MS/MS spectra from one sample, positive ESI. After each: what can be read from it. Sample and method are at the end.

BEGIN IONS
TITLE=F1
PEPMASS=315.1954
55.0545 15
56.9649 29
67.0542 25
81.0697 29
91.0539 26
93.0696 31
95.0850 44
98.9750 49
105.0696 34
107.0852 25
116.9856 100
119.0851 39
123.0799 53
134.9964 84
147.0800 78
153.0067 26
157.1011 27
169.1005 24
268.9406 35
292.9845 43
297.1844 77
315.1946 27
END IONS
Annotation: Composition C20H27O3+; not identified further. (p = 0.98). Collision energy 27.5.
Peaks: 55.0545 C4H7+; 67.0542 C5H7+; 81.0697 C6H9+; 91.0539 C7H7+; 93.0696 C7H9+; 95.0850 C7H11+; 105.0696 C8H9+; 107.0852 C8H11+; 119.0851 C9H11+; 123.0799 C8H11O+; 147.0800 C10H11O+; 157.1011 C12H13+; 169.1005 C13H13+; 297.1844 C20H25O2+ (loss of H2O); 315.1946 C20H27O3+ (precursor)

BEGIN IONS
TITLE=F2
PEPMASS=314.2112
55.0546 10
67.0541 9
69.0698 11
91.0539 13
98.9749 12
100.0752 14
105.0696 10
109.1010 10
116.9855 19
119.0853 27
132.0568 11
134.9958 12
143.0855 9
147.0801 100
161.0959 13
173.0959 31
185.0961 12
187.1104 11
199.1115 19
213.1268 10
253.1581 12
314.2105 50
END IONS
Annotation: Ion formula probably C20H28NO2+. (p = 0.83). Collision energy 27.5.
Peaks: 55.0546 C4H7+; 67.0541 C5H7+; 69.0698 C5H9+; 91.0539 C7H7+; 100.0752 C5H10NO+; 105.0696 C8H9+; 109.1010 C8H13+; 119.0853 C9H11+; 132.0568 C9H8O+•; 143.0855 C11H11+; 147.0801 C10H11O+; 161.0959 C11H13O+; 173.0959 C12H13O+; 185.0961 C13H13O+; 199.1115 C14H15O+; 213.1268 C15H17O+; 253.1581 C18H21O+ (loss of C2H7NO); 314.2105 C20H28NO2+ (precursor)

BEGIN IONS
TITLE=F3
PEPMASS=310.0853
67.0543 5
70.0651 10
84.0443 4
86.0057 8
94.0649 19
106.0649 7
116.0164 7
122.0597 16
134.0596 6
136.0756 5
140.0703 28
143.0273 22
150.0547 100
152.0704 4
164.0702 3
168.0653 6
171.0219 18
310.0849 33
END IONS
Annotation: Likely formula C13H15N3O4S ([M+H]+, ion C13H16N3O4S+). (p = 0.89). Collision energy 27.5.
Peaks: 67.0543 C5H7+; 70.0651 C4H8N+; 84.0443 C4H6NO+; 86.0057 C3H4NS+; 94.0649 C6H8N+; 106.0649 C7H8N+; 116.0164 C4H6NOS+; 122.0597 C7H8NO+; 134.0596 C8H8NO+; 136.0756 C8H10NO+; 140.0703 C7H10NO2+; 143.0273 C5H7N2OS+; 150.0547 C8H8NO2+; 152.0704 C8H10NO2+; 168.0653 C8H10NO3+; 171.0219 C6H7N2O2S+; 310.0849 C13H16N3O4S+ (precursor)

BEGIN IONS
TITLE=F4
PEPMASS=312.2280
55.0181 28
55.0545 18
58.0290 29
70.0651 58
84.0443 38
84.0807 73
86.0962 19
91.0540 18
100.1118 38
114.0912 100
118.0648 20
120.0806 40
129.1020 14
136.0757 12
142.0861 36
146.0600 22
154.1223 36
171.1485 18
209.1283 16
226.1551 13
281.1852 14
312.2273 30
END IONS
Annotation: Neutral losses: CH5N to 281.1852. Candidate ion formulas, none certain: C16H30N3O3+ (100% of fragment height). Top candidate: [M+H]+ of C16H29N3O3. Assuming C16H30N3O3+: assigned ions: 281.1852 C15H25N2O3+, 226.1551 C11H20N3O2+, 209.1283 C11H17N2O2+, 171.1485 C9H19N2O+, 154.1223 C9H16NO+, 146.0600 C9H8NO+, 142.0861 C7H12NO2+, 136.0757 C8H10NO+, 129.1020 C6H13N2O+, 120.0806 C8H10N+, 118.0648 C8H8N+, 114.0912 C6H12NO+, 100.1118 C6H14N+, 91.0540 C7H7+, 86.0962 C5H12N+, 84.0807 C5H10N+, 84.0443 C4H6NO+, 70.0651 C4H8N+, 58.0290 C2H4NO+, 55.0545 C4H7+, 55.0181 C3H3O+. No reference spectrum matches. Collision energy 27.5.

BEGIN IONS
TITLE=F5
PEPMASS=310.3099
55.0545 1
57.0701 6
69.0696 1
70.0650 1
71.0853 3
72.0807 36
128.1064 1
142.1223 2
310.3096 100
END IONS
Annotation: Likely 1-Hexadecanoylpyrrolidine, CCCCCCCCCCCCCCCC(=O)N1CCCC1 or a close isomer (C20H39NO, [M+H]+). (p = 0.74). Collision energy 27.5.
Peaks: 57.0701 C4H9+; 71.0853 C5H11+; 72.0807 C4H10N+; 142.1223 C8H16NO+; 310.3096 C20H40NO+ (precursor)
Structure candidates for C20H39NO [M+H]+, most likely first: 1-Hexadecanoylpyrrolidine, CCCCCCCCCCCCCCCC(=O)N1CCCC1, p=74%; none of these, p=26%

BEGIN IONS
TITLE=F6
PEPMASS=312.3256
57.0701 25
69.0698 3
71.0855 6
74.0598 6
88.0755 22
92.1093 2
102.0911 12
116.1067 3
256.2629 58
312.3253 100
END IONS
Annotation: Tentatively N-(4-methylpentyl)tetradecanamide, CCCCCCCCCCCCCC(=O)NCCCC(C)C or a related isomer (C20H41NO, [M+H]+). (p = 0.52). Collision energy 27.5.
Peaks: 57.0701 C4H9+; 69.0698 C5H9+; 71.0855 C5H11+; 74.0598 C3H8NO+; 88.0755 C4H10NO+; 102.0911 C5H12NO+; 116.1067 C6H14NO+; 256.2629 C16H34NO+ (loss of C4H8); 312.3253 C20H42NO+ (precursor)

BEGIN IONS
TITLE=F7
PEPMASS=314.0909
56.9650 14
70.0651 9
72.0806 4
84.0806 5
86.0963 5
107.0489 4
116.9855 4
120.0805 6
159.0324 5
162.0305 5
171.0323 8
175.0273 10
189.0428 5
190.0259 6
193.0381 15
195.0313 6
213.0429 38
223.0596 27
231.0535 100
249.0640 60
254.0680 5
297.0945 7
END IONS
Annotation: Ion formula probably C11H16N5O4S+. This spectrum alone may not be enough to confirm it. (p = 0.79). Collision energy 27.5.
Peaks: 70.0651 C4H8N+; 72.0806 C4H10N+; 84.0806 C5H10N+; 86.0963 C5H12N+; 107.0489 C7H7O+; 120.0805 C8H10N+; 159.0324 C4H7N4OS+; 171.0323 C5H7N4OS+; 175.0273 C4H7N4O2S+; 189.0428 C5H9N4O2S+; 193.0381 C4H9N4O3S+; 213.0429 C7H9N4O2S+; 231.0535 C7H11N4O3S+ (loss of C4H5NO); 249.0640 C7H13N4O4S+ (loss of C4H3N)
Structure candidates for C11H15N5O4S [M+H]+, most likely first: CSCC1OC(n2cnc3c(=O)[nH]c(N)nc32)C(O)C1O, p=37%; CSCC1OC(n2c(=O)[nH]c3c(N)ncnc32)C(O)C1O, p=3%; none of these, p=60%

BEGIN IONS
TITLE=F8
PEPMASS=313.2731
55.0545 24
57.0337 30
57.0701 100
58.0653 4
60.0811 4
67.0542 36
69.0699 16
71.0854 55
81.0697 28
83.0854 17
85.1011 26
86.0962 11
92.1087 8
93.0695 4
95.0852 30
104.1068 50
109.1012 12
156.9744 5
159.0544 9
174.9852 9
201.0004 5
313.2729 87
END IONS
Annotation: Small ions: 109.1012 C8H13+, 104.1068 C5H14NO+, 95.0852 C7H11+, 86.0962 C5H12N+, 85.1011 C6H13+, 83.0854 C6H11+, 81.0697 C6H9+, 71.0854 C5H11+, 69.0699 C5H9+, 67.0542 C5H7+, 57.0701 C4H9+, 57.0337 C3H5O+, 55.0545 C4H7+. Commonly read as 104.1068 (choline), though other structures fit. No formula scored well. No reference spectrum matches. Collision energy 27.5.

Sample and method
Study organism: Manihot esculenta
MS platform: Q Exactive
Study: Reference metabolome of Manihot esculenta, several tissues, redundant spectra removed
